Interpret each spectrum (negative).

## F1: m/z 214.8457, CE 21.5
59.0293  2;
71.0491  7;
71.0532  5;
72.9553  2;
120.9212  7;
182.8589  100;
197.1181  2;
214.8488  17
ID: Reads as inorganic or metal-containing ion. This scan alone may not settle the call. (p = 0.78) The spectrum may be mixed. RT = 35.6 min

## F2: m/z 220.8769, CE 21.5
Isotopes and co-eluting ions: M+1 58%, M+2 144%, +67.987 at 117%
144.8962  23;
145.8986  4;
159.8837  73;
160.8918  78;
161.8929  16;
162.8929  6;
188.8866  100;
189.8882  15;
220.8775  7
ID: Reads as inorganic or metal-containing ion. (p = 0.80). RT = 35.6 min

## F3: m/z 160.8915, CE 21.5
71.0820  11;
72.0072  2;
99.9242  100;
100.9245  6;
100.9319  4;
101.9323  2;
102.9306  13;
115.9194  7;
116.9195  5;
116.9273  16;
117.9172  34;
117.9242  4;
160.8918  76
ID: Reads as inorganic or metal-containing ion. (p = 0.80) The spectrum may be mixed. RT = 35.6 min

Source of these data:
Sample origin: Solanum lycopersicum
MS platform: Thermo Q Exactive Plus Orbitrap
This injection: strain: Moneymaker; extract: isopropanol/chloroform/methanol lipid extraction; material: roots; treatment: control (no waterlogging); method: C30 reversed phase, negative mode; chromatography: Reversed phase; Thermo Accucore C30 (150 x 2.1mm,2.6um)
Dataset: Hypoxia-driven dynamics of tomato root lipidome
Accession: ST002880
